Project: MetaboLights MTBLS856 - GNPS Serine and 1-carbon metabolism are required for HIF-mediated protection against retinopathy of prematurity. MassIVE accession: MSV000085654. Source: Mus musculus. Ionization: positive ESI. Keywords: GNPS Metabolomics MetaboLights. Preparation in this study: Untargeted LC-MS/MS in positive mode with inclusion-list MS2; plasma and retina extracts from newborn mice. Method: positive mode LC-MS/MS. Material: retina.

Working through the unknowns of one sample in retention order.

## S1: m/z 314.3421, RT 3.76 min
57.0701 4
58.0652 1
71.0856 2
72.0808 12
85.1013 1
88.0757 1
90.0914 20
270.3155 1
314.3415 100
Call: Fragment formulas: 90.0914 C4H12NO+, 72.0808 C4H10N+, 71.0856 C5H11+, 57.0701 C4H9+. Likely hexadecyl-(2-hydroxyethyl)-dimethylazanium, CCCCCCCCCCCCCCCC[N+](C)(C)CCO or a close isomer (C20H44NO, [M]+).
Ranked candidates for C20H44NO [M]+: hexadecyl-(2-hydroxyethyl)-dimethylazanium, CCCCCCCCCCCCCCCC[N+](C)(C)CCO: 74%; not listed: 26%

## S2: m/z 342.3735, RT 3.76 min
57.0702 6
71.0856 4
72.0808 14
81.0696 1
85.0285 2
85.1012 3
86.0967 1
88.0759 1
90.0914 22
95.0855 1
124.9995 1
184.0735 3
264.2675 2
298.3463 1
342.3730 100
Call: Fragment formulas: 90.0914 C4H12NO+, 72.0808 C4H10N+. [M]+ of C22H48NO; a weak lead is 2-hydroxyethyl-dimethyl-octadecylazanium, CCCCCCCCCCCCCCCCCC[N+](C)(C)CCO or something close to it.
Ranked candidates for C22H48NO [M]+: 2-hydroxyethyl-dimethyl-octadecylazanium, CCCCCCCCCCCCCCCCCC[N+](C)(C)CCO: 65%; not listed: 35%

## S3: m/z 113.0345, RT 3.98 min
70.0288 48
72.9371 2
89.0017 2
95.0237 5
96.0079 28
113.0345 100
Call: Precursor loses NH3 to 96.0079, HNCO to 70.0288. Assigned ions: 96.0079 C4H2NO2+, 95.0237 C4H3N2O+, 70.0288 C3H4NO+. Likely Uracil, O=c1cc[nH]c(=O)[nH]1 (C4H4N2O2, [M+H]+).
Ranked candidates for C4H4N2O2 [M+H]+: Uracil, O=c1cc[nH]c(=O)[nH]1: 79%; not listed: 21%

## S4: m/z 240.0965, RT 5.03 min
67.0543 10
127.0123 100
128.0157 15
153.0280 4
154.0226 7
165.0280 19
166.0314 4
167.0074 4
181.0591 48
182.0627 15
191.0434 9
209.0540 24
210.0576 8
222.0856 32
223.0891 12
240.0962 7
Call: Precursor loses H2O to 222.0856, CH5N to 209.0540. Ion formula C13H17ClNO+; adduct and structure open. The selected precursor is its M+2 isotope peak.

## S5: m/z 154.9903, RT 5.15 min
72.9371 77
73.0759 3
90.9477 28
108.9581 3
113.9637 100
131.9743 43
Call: Likely inorganic or metal-containing ion.

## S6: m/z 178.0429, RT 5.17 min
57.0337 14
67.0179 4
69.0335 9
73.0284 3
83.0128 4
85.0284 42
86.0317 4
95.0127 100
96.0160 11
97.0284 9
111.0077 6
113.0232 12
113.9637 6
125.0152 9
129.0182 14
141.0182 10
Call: Likely Ascorbic acid, O=C1OC(C(O)CO)C(O)=C1O (C6H8O6, [M+H]+). The selected precursor is its M+1 isotope peak.

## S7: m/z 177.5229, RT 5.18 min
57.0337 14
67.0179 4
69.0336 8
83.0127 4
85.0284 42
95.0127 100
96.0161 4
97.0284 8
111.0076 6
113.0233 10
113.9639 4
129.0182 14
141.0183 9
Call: Unassigned.

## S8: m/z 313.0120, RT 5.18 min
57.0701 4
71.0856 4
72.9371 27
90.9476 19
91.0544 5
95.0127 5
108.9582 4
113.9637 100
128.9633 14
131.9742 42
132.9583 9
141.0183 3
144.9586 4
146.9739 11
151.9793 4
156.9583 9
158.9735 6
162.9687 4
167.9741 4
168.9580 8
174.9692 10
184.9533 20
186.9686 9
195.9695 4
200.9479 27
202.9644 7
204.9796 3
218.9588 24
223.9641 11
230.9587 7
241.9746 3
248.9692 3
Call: Likely inorganic or metal-containing ion.
